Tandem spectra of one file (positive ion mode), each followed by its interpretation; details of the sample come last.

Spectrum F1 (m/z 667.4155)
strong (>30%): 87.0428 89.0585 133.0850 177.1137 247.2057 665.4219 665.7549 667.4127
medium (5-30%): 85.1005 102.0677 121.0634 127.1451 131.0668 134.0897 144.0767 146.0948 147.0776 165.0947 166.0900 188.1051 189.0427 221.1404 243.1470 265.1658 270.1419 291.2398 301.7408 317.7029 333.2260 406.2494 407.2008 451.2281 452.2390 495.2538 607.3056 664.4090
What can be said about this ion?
Small ions: 89.0585 C4H9O2+, 87.0428 C4H7O2+, 85.1005 C6H13+. Possible markers: 89.0585 (polyethylene glycol unit). Retention 6.1 min.

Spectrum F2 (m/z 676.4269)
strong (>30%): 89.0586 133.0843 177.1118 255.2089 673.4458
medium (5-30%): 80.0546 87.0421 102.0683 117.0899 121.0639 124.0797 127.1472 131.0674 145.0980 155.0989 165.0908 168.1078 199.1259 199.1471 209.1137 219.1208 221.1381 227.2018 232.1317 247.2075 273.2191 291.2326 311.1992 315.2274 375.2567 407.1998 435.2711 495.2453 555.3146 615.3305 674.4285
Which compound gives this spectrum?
Tentative composition C34H62NO12+. A better scan would help confirm this. Retention 6.1 min.

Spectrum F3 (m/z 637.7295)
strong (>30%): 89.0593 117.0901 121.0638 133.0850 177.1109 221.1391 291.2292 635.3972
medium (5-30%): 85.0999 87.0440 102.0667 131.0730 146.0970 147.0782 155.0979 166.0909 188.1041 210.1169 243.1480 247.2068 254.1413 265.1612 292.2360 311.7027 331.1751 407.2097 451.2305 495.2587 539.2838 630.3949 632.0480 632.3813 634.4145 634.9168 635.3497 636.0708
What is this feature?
Small ions: 146.0970 C10H12N+, 89.0593 C4H9O2+, 87.0440 C4H7O2+. Possible markers: 89.0593 (polyethylene glycol unit). Retention 6.1 min.

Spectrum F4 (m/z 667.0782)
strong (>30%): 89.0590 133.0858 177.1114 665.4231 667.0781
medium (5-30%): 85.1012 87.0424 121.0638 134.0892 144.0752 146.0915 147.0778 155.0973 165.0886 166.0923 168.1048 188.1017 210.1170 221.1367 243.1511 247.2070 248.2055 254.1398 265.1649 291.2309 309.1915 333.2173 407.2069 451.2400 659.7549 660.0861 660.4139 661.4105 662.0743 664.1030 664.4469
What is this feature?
Small ions: 146.0915 C5H12N3O2+, 89.0590 C4H9O2+, 85.1012 C6H13+. Possible markers: 89.0590 (polyethylene glycol unit). Retention 6.1 min.

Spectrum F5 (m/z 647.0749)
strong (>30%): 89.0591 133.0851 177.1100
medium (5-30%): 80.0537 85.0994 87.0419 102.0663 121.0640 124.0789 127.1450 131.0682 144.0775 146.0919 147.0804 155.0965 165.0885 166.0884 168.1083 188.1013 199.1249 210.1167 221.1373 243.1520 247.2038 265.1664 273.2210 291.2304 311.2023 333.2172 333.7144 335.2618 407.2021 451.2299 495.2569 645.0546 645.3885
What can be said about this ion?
Small ions: 89.0591 C4H9O2+. Possible markers: 89.0591 (polyethylene glycol unit). Retention 6.1 min.

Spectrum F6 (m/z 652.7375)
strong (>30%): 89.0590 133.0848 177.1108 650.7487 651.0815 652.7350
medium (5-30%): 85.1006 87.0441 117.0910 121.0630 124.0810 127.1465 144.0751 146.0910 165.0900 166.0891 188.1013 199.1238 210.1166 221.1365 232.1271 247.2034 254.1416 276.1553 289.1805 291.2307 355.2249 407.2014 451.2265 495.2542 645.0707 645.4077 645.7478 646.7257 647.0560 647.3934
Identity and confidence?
Small ions: 117.0910 C6H13O2+, 89.0590 C4H9O2+, 87.0441 C4H7O2+, 85.1006 C6H13+. Possible markers: 89.0590 (polyethylene glycol unit). Retention 6.1 min.

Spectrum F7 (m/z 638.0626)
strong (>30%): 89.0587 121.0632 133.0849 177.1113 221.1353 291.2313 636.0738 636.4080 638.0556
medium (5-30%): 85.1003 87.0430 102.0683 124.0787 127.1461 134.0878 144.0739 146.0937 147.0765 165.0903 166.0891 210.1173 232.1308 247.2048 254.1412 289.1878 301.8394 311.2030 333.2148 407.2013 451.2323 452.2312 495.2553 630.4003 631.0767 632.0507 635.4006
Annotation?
Small ions: 89.0587 C4H9O2+, 87.0430 C4H7O2+, 85.1003 C6H13+. Possible markers: 89.0587 (polyethylene glycol unit). Retention 6.1 min.

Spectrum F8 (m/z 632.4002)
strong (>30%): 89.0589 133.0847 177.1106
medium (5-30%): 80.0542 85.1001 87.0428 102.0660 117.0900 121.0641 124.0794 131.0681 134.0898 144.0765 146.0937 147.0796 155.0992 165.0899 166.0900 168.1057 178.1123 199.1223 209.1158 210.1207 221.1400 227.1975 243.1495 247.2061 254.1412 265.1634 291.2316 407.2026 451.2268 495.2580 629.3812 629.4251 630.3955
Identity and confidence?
Small ions: 89.0589 C4H9O2+, 85.1001 C6H13+. Possible markers: 89.0589 (polyethylene glycol unit). Retention 6.1 min.

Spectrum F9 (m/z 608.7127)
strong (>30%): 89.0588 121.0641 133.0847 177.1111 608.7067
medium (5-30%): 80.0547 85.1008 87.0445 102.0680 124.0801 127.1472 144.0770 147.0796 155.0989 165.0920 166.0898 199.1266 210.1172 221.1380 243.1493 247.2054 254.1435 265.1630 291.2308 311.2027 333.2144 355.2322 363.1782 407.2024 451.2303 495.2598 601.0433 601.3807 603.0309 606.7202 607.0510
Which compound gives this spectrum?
Small ions: 127.1472 C9H19+, 89.0588 C4H9O2+, 87.0445 C4H7O2+, 85.1008 C6H13+. Possible markers: 89.0588 (polyethylene glycol unit). Retention 6.1 min.

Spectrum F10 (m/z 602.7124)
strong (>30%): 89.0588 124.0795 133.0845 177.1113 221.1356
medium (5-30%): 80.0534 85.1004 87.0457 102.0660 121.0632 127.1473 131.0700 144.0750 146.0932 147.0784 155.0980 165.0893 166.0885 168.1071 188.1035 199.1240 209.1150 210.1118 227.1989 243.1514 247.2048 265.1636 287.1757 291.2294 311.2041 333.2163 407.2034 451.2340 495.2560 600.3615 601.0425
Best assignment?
Small ions: 127.1473 C9H19+, 89.0588 C4H9O2+, 85.1004 C6H13+. Possible markers: 89.0588 (polyethylene glycol unit). Retention 6.1 min.

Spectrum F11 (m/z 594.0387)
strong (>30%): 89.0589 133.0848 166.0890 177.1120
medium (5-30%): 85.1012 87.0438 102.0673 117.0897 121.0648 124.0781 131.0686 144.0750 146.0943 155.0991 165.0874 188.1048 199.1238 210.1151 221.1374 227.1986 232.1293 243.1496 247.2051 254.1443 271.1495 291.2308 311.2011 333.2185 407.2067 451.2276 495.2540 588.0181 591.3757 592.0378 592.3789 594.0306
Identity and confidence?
Small ions: 121.0648 C8H9O+, 89.0589 C4H9O2+, 87.0438 C4H7O2+, 85.1012 C6H13+. Possible markers: 89.0589 (polyethylene glycol unit). Retention 6.1 min.

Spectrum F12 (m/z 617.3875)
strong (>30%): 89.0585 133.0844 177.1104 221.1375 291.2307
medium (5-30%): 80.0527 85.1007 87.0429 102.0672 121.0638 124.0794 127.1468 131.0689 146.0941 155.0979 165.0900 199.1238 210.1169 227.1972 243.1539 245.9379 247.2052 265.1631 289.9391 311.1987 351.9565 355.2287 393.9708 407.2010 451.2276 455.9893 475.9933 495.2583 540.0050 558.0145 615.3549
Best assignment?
Tentative composition C30H58NaO11+. This spectrum alone may not be enough to confirm it. Retention 6.1 min.
Fragment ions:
m/z 265.1631 C12H25O6+
m/z 247.2052 C17H27O+
m/z 221.1375 C10H21O5+
m/z 165.0900 C10H13O2+
m/z 121.0638 C8H9O+
m/z 89.0585 C4H9O2+
m/z 87.0429 C4H7O2+
m/z 85.1007 C6H13+

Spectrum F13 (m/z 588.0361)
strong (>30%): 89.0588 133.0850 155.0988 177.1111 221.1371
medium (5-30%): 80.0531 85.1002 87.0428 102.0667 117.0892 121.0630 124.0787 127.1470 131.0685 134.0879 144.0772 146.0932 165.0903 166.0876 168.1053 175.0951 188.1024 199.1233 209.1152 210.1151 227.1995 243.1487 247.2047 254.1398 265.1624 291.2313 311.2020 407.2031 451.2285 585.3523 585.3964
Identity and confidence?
Small ions: 127.1470 C9H19+, 89.0588 C4H9O2+, 85.1002 C6H13+. Possible markers: 89.0588 (polyethylene glycol unit). Retention 6.1 min.

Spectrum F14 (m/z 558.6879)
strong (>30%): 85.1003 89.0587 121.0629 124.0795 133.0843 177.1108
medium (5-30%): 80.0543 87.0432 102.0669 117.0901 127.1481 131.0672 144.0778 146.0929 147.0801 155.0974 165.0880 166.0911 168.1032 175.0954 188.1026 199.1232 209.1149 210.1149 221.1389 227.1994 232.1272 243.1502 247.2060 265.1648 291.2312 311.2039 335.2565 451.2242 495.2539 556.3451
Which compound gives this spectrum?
Small ions: 127.1481 C9H19+, 89.0587 C4H9O2+, 87.0432 C4H7O2+, 85.1003 C6H13+. Possible markers: 89.0587 (polyethylene glycol unit). Retention 6.1 min.

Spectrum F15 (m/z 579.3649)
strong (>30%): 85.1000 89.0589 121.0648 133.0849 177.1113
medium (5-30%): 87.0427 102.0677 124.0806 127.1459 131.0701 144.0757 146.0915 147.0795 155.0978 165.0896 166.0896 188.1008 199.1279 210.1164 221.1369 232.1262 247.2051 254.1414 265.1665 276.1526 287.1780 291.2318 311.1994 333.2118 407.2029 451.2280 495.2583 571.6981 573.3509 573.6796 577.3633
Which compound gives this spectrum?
Small ions: 146.0915 C5H12N3O2+, 144.0757 C5H10N3O2+, 121.0648 C8H9O+, 89.0589 C4H9O2+, 85.1000 C6H13+. Possible markers: 89.0589 (polyethylene glycol unit). Retention 6.2 min.

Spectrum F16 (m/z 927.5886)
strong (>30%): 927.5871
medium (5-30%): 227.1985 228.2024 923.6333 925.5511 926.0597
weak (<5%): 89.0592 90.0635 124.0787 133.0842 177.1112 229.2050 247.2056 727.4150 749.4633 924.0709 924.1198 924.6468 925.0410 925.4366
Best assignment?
Tentative composition C44H88NaO18+. A better scan would help confirm this. Retention 6.2 min.

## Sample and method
Organism or sample type: Homo sapiens
MS platform: maXis
Study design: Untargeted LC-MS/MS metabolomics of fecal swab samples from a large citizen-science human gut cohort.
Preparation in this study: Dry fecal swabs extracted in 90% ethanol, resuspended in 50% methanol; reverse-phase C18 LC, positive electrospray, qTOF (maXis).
Clinical group: healthy
Extract: 90% ethanol, resuspended in 50% methanol
Material: feces
Study: AmericanGut3K dataset
Tags: Fecal
